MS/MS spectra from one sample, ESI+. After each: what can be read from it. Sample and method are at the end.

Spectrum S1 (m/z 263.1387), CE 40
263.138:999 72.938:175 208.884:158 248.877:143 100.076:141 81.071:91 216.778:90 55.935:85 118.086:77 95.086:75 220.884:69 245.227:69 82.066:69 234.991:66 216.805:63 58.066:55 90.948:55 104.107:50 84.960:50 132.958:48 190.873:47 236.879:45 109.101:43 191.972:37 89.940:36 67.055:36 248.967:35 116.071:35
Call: By mass alone: 118.086 C5H12NO2+, 100.076 C5H10NO+, 81.071 C6H9+. The spectrum may be mixed. It comes off at 151 s.

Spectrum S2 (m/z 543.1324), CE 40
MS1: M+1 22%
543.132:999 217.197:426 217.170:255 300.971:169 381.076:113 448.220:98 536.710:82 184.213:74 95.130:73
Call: Ion formula probably C21H28NaO15+. A better scan would help confirm this. It comes off at 151 s.

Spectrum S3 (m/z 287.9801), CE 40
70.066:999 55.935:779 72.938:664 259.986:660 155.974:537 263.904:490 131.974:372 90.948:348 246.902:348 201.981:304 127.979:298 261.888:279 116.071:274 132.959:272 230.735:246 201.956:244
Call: Likely inorganic or metal-containing ion. The spectrum may be mixed. It comes off at 151 s.

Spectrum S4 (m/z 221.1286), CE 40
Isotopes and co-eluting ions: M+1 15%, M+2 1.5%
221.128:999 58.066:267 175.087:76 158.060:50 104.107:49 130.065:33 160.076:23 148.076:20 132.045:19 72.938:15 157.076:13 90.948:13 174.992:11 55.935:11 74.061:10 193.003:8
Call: Losses from the precursor: C2H6O to 175.087, C3H9NO2 to 130.065. Ion C12H17N2O2+, likely [M+H]+ of C12H16N2O2; structure open. It comes off at 151 s.
Chance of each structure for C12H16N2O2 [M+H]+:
0.46 O=c1cccc2n1CC1CC2CN(CO)C1
0.03 C[N+]1([O-])CC2CC(C1)c1cccc(=O)n1C2
0.51 something else

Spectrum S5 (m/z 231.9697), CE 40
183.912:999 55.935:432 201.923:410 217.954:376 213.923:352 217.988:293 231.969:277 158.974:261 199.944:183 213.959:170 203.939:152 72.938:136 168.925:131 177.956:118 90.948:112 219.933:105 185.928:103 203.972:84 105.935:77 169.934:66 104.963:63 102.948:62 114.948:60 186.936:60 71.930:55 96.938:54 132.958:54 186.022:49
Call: Likely inorganic or metal-containing ion. The spectrum may be mixed. It comes off at 151 s.

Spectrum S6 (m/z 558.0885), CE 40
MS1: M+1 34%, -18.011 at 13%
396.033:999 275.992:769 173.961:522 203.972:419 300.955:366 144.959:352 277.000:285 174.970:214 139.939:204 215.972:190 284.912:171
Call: Likely inorganic or metal-containing ion. It comes off at 151 s.

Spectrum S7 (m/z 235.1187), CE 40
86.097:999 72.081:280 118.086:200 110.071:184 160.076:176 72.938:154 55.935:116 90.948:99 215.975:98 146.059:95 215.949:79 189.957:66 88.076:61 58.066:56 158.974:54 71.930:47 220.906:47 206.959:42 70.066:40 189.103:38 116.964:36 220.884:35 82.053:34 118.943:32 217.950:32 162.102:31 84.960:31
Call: By mass alone: 110.071 C5H8N3+, 86.097 C5H12N+, 72.081 C4H10N+. Tentative formulas, best first: C11H15N4O2+ 0.76. The spectrum may be mixed. It comes off at 151 s.

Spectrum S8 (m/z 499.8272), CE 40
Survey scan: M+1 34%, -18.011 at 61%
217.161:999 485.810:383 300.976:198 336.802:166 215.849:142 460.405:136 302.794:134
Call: Likely inorganic or metal-containing ion. It comes off at 151 s.

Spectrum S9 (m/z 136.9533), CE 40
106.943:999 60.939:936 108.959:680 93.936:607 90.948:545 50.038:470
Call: Likely inorganic or metal-containing ion. The spectrum may be mixed. It comes off at 152 s.

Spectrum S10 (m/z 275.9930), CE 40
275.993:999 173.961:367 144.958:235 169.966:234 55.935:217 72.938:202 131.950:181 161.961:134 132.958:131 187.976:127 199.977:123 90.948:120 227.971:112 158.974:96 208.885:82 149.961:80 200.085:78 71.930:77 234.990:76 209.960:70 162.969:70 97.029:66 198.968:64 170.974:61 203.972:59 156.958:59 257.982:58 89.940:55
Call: Likely inorganic or metal-containing ion. It comes off at 152 s.

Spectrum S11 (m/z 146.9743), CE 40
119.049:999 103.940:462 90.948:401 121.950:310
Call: Likely inorganic or metal-containing ion. The spectrum may be mixed. It comes off at 152 s.

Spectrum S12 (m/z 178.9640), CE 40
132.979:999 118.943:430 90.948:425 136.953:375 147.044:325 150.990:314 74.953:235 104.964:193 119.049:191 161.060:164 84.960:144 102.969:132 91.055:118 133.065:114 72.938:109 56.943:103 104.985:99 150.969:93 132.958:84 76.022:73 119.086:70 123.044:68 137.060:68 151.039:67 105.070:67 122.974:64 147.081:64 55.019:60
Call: Likely inorganic or metal-containing ion. The spectrum may be mixed. It comes off at 152 s.

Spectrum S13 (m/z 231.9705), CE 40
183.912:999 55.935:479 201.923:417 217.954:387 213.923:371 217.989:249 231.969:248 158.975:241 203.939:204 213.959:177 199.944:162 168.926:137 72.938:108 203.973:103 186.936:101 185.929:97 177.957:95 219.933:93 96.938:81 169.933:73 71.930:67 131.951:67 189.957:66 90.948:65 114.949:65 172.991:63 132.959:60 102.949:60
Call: Likely inorganic or metal-containing ion. The spectrum may be mixed. It comes off at 152 s.

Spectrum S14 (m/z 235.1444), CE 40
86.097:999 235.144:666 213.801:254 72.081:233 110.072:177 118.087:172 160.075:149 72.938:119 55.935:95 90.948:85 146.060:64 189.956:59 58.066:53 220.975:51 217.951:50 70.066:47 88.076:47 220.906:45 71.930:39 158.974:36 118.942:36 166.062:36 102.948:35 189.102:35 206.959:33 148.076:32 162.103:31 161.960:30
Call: By mass alone: 86.097 C5H12N+, 72.081 C4H10N+, 58.066 C3H8N+. The spectrum may be mixed. It comes off at 152 s.

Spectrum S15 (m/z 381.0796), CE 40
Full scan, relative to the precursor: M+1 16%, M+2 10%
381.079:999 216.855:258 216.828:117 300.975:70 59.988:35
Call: Likely inorganic or metal-containing ion. It comes off at 152 s.

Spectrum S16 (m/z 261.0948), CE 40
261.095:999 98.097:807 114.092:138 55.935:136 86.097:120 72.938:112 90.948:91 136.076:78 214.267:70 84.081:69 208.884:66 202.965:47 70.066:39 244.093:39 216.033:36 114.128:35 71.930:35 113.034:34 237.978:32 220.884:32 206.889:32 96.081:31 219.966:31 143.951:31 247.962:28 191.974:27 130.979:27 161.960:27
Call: By mass alone: 114.092 C6H12NO+, 98.097 C6H12N+, 86.097 C5H12N+. The spectrum may be mixed. It comes off at 152 s.

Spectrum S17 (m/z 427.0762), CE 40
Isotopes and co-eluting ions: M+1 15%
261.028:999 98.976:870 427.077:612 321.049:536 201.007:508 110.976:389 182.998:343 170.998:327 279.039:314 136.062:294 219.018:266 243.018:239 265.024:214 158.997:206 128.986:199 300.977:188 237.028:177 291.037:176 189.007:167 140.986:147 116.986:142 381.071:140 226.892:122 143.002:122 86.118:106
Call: Losses from the precursor: CH2O2 to 381.071, C6H10O5 to 265.024. By mass alone: 136.062 C5H6N5+. It comes off at 152 s.

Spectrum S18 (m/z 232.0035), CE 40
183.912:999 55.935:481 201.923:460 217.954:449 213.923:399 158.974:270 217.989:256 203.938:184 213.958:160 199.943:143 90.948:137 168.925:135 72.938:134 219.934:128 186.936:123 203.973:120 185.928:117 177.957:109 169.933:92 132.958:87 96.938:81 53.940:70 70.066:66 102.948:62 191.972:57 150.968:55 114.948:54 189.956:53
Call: Likely inorganic or metal-containing ion. The spectrum may be mixed. It comes off at 152 s.

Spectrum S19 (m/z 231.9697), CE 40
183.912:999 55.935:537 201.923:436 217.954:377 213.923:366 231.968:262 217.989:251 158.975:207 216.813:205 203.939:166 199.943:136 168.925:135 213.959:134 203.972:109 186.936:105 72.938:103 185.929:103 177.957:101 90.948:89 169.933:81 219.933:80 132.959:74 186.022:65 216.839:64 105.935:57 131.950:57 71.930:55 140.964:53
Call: Likely inorganic or metal-containing ion. The spectrum may be mixed. It comes off at 152 s.

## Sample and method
Organism or sample type: Triticum aestivum
Acquired on: Thermo Q Exactive HF-X Orbitrap
Method: positive polarity, C18
Material: grain
Extract: 80% methanol
Strain: Zhoumai 22
This injection: cultivar: ZM22; chromatography: Reversed phase; Thermo Hypersil GOLD C18 (100 x 2.1mm, 1.9um)
Study: Comparative untargeted metabolomics analysis the wheat grains in cultivars zhengmai 7698 and zhoumai 22
